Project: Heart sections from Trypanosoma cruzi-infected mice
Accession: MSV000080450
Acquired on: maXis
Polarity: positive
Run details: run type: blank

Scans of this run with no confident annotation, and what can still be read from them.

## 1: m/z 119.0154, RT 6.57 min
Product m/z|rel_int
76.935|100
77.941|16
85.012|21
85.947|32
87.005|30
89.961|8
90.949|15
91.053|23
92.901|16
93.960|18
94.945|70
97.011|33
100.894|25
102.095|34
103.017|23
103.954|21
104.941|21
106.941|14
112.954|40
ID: Reads as inorganic or metal-containing ion. This scan alone may not settle the call.

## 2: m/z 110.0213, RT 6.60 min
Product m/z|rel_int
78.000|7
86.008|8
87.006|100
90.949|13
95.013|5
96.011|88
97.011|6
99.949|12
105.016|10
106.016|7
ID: Probably not a sample metabolite as such: magnesium adduct ion, MgC2H4N3O+. This scan alone may not settle the call.

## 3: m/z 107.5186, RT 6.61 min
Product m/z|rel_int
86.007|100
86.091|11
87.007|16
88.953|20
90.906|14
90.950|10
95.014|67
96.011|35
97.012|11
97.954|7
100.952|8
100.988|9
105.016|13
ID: Unassigned.

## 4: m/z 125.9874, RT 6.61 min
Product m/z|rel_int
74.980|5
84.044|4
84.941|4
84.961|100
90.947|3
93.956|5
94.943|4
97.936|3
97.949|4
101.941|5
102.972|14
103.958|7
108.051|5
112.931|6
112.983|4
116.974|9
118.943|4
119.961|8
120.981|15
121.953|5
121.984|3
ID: Reads as inorganic or metal-containing ion.

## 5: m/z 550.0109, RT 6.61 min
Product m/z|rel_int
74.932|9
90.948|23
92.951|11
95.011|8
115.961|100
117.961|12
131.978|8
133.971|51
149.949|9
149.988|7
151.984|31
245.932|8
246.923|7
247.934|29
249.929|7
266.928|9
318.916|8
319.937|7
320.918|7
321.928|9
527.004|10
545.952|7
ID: Not annotated.

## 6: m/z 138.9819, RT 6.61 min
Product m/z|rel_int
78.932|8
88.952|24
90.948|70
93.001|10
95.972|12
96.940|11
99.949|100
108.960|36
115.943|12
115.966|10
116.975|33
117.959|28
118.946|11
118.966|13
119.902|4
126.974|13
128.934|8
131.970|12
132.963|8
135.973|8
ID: Reads as inorganic or metal-containing ion.

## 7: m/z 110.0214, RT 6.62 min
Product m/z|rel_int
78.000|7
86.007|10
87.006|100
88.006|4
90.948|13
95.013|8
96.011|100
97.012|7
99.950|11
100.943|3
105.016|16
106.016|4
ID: Probably not a sample metabolite as such: magnesium adduct ion, MgC2H4N3O+. This scan alone may not settle the call.

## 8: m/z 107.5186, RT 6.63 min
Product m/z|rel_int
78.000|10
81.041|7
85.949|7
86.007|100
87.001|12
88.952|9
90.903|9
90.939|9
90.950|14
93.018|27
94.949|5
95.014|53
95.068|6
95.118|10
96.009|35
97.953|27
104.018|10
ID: No annotation.
